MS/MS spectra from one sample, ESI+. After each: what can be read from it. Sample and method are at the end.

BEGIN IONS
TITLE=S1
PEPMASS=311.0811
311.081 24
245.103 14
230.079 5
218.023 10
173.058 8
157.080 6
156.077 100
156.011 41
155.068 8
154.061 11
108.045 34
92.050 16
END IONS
Likely Sulfadimethoxine, COc1cc(NS(=O)(=O)c2ccc(N)cc2)nc(OC)n1 (C12H14N4O4S, [M+H]+). Class: Benzene and substituted derivatives. Eluted at 4.4 min.
Fragment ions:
  311.081: C12H15N4O4S+ (precursor)
  245.103: C12H13N4O2+ (loss of H2O2S)
  218.023: C6H8N3O4S+ from *S(=O)(=O)Nc1cc(OC)nc(OC)n1
  173.058: C6H9N2O4+
  156.077: C6H10N3O2+ from *Nc1cc(OC)nc(OC)n1
  156.011: C6H6NO2S+ from *S(=O)(=O)c1ccc(N)cc1
  154.061: C6H8N3O2+ from *Nc1cc(OC)nc(OC)n1
  108.045: C6H6NO+
  92.050: C6H6N+ from *c1ccc(N)cc1
Structure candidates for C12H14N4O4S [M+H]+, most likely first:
  Sulfadimethoxine, COc1cc(NS(=O)(=O)c2ccc(N)cc2)nc(OC)n1: 0.79
  sulphamoprine, COc1cc(OC)nc(NS(=O)(=O)c2ccc(N)cc2)n1: 0.09
  Sulfadoxine, COc1ncnc(NS(=O)(=O)c2ccc(N)cc2)c1OC: 0.05
  not listed: 0.07

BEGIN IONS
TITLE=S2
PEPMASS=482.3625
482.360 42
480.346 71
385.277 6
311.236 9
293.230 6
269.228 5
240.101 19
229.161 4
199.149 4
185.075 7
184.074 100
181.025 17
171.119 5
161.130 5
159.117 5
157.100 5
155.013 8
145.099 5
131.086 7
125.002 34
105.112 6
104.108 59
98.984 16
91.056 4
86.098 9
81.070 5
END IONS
Likely the lipid LPC O-16:0 (C24H52NO6P, [M+H]+). Eluted at 7.2 min.
Fragment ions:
  482.360: C24H53NO6P+ (precursor)
  311.236: C15H36O4P+
  240.101: C8H19NO5P+
  229.161: C16H21O+
  199.149: C15H19+
  184.074: C5H15NO4P+
  171.119: C13H15+
  159.117: C12H15+
  131.086: C10H11+
  104.108: C5H14NO+
  98.984: H4O4P+
  91.056: C7H7+
  86.098: C5H12N+
  81.070: C6H9+

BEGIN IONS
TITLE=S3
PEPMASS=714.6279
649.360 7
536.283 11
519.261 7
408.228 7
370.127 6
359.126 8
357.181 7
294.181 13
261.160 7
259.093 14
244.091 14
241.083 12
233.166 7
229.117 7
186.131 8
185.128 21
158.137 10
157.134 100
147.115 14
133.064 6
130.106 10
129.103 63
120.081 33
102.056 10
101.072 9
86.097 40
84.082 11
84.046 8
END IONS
By mass alone: 120.081 C8H10N+, 102.056 C4H8NO2+, 101.072 C4H9N2O+, 86.097 C5H12N+, 84.082 C5H10N+, 84.046 C4H6NO+. Often a marker: 120.081 (phenylalanine immonium), 86.097 (leucine or isoleucine immonium); isomers are possible. Eluted at 4.9 min.

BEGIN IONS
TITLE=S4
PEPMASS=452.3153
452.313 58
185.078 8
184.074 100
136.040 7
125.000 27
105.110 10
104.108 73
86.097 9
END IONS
A weak lead: LPC O-14:1, C22H46NO6P, [M+H]+. Eluted at 6.3 min.
Fragment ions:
  452.313: C22H47NO6P+ (precursor)
  184.074: C5H15NO4P+
  136.040: C7H6NO2+
  125.000: C2H6O4P+
  104.108: C5H14NO+
  86.097: C5H12N+

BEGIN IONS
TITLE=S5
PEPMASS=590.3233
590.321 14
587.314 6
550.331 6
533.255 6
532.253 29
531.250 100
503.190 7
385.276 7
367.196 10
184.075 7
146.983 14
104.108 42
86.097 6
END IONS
A weak lead: LPC 22:6, C30H50NO7P, [M+Na]+. Eluted at 6.9 min.
Fragment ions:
  531.250: C27H41NaO7P+ (loss of C3H9N)
  146.983: C2H5NaO4P+
  104.108: C5H14NO+
  86.097: C5H12N+

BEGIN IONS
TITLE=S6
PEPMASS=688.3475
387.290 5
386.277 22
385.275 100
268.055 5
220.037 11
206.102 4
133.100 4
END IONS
Best ion formula, uncertain: C33H55NO12P+. Eluted at 6.6 min.
Fragment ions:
  387.290: C25H39O3+
  220.037: C7H11NO5P+
  206.102: C8H16NO5+
Structure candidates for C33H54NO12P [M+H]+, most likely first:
  CCC=CCC=CCC=CCC=CCC=CCC=CCCC(=O)OC(CO)COP(=O)(O)OCCNCC1(O)OCC(O)C(O)C1O: 0.33
  CCC=CCC=CCC=CCC=CCC=CCC=CCCC(=O)OCC(O)COP(=O)(O)OCCNCC1(O)OCC(O)C(O)C1O: 0.14
  not listed: 0.53

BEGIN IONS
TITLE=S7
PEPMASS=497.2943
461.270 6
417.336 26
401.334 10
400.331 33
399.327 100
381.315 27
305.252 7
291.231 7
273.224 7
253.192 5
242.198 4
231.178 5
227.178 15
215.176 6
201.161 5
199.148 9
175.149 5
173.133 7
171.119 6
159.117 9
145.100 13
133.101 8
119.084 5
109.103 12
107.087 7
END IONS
Tentatively CC(CCCC(C)(O)COS(=O)(=O)O)C1CCC2C3C(O)CC4CC(O)CCC4(C)C3CC(O)C12C or a related isomer (C27H48O8S, [M+H-2H2O]+). Class: Steroids and steroid derivatives. Eluted at 5.5 min.
Fragment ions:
  417.336: C27H45O3+ (loss of SO3)
  399.327: C27H43O2+ (loss of H2O4S)
  273.224: C19H29O+
  231.178: C13H27OS+
  175.149: C13H19+
  173.133: C13H17+
  171.119: C13H15+
  159.117: C12H15+
  133.101: C10H13+
  109.103: C8H13+
  107.087: C8H11+

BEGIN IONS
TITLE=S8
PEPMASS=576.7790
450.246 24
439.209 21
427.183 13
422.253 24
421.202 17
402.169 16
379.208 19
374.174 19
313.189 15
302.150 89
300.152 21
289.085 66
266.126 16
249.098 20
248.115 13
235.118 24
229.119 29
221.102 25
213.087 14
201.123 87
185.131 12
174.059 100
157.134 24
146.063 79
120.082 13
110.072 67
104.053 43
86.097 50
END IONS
By mass alone: 120.082 C8H10N+, 86.097 C5H12N+. Often a marker: 86.097 (leucine or isoleucine immonium); isomers are possible. Eluted at 4.6 min.

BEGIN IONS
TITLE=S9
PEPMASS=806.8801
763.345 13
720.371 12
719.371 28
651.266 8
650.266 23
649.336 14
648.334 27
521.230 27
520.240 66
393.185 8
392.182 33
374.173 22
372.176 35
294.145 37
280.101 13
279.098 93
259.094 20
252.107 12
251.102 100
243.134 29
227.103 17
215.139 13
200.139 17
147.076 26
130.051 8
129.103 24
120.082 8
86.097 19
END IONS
By mass alone: 147.076 C5H11N2O3+, 130.051 C5H8NO3+, 120.082 C8H10N+, 86.097 C5H12N+. Often a marker: 86.097 (leucine or isoleucine immonium); isomers are possible. Eluted at 4.4 min.

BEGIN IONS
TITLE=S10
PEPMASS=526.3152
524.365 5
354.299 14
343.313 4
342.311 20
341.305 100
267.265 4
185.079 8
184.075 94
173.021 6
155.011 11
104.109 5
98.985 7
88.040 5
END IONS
A weak lead: LPS 18:0, C24H48NO9P, [M+H]+. Eluted at 7.6 min.
Fragment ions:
  341.305: C21H41O3+
  184.075: C5H15NO4P+
  173.021: C3H10O6P+
  155.011: C3H8O5P+
  104.109: C5H14NO+
  98.985: H4O4P+
  88.040: C3H6NO2+

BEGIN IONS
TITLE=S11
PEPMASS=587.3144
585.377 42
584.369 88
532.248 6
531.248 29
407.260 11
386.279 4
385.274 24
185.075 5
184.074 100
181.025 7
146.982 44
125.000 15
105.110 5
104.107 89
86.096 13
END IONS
Best ion formula, uncertain: C28H48N2O9P+. Another ion of the same compound would help confirm this. Eluted at 6.8 min.
Fragment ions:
  531.248: C24H40N2O9P+ (loss of C4H8)
  184.074: C5H15NO4P+
  181.025: C7H5N2O4+
  125.000: C2H6O4P+
  104.107: C5H14NO+
  86.096: C5H12N+

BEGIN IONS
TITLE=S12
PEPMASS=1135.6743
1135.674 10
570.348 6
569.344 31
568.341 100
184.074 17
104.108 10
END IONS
Composition C60H101N2O14P2+; not identified further. Much of the strong signal is not assigned to this ion. Eluted at 6.9 min.

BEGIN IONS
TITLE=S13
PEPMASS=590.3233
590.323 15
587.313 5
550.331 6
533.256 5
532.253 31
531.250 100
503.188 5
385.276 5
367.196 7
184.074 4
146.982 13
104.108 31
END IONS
A weak lead: LPC 22:6, C30H50NO7P, [M+Na]+. Eluted at 6.8 min.
Fragment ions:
  590.323: C30H50NNaO7P+ (precursor)
  531.250: C27H41NaO7P+ (loss of C3H9N)
  146.982: C2H5NaO4P+
  104.108: C5H14NO+

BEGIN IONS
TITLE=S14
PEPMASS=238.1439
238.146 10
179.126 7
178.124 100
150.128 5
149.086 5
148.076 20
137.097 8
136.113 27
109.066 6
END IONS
C13H20NO3+; most likely C13H19NO3 as [M+H]+. No structure assigned. Eluted at 5.5 min.
Fragment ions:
  238.146: C13H20NO3+ (precursor)
  178.124: C11H16NO+ (loss of C2H4O2)
  150.128: C10H16N+ (loss of C3H4O3)
  148.076: C9H10NO+ (loss of C4H10O2)
  137.097: C9H13O+
  136.113: C9H14N+
  109.066: C7H9O+

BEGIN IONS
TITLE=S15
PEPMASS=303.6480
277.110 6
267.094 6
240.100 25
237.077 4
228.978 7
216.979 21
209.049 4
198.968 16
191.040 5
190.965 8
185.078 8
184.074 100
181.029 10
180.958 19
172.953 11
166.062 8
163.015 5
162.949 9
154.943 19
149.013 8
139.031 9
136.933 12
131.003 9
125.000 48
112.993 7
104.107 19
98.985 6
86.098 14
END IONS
By mass alone: 86.098 C5H12N+. Eluted at 6.8 min.

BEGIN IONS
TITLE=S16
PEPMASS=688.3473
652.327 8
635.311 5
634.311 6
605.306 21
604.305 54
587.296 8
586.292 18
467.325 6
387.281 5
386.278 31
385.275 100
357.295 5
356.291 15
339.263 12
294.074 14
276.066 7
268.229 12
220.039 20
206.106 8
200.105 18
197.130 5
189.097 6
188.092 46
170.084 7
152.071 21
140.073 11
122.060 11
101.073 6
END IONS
Tentatively CCC=CCC=CCC=CCC=CCC=CCC=CCCC(=O)OC(CO)COP(=O)(O)OCCNCC1(O)OCC(O)C(O)C1O or a related isomer (C33H54NO12P, [M+H]+). Eluted at 6.7 min.
Fragment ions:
  652.327: C33H51NO10P+ (loss of 2 H2O)
  604.305: C32H47NO8P+ (loss of CH8O4)
  467.325: C23H47O9+
  294.074: C10H17NO7P+
  268.229: C16H30NO2+
  220.039: C7H11NO5P+
  200.105: C6H19NO4P+
  197.130: C8H22O3P+
  188.092: C8H14NO4+
  170.084: C8H12NO3+
  152.071: C8H10NO2+
  122.060: C7H8NO+
Structure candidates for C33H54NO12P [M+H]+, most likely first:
  CCC=CCC=CCC=CCC=CCC=CCC=CCCC(=O)OC(CO)COP(=O)(O)OCCNCC1(O)OCC(O)C(O)C1O: 0.37
  CCC=CCC=CCC=CCC=CCC=CCC=CCCC(=O)OCC(O)COP(=O)(O)OCCNCC1(O)OCC(O)C(O)C1O: 0.33
  not listed: 0.30

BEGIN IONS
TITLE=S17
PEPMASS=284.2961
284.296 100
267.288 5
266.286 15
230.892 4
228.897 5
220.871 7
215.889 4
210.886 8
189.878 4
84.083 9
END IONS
Composition C18H38NO+; not identified further. Eluted at 9.8 min.

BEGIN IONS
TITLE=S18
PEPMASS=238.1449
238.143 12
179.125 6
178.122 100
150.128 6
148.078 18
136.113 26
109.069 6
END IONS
Composition C13H20NO3+; not identified further. A better scan would help confirm this. Eluted at 5.5 min.

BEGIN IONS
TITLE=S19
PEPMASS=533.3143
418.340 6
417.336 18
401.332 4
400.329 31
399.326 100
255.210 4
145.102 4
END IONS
Composition C27H49O8S+; not identified further. Eluted at 5.4 min.

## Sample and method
Source given for the study: food metagenome
Mass spectrometer: maXis
Run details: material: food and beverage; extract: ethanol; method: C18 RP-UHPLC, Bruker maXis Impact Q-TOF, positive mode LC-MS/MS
Data set: Global Foodomics dataset 3500
Tags: food
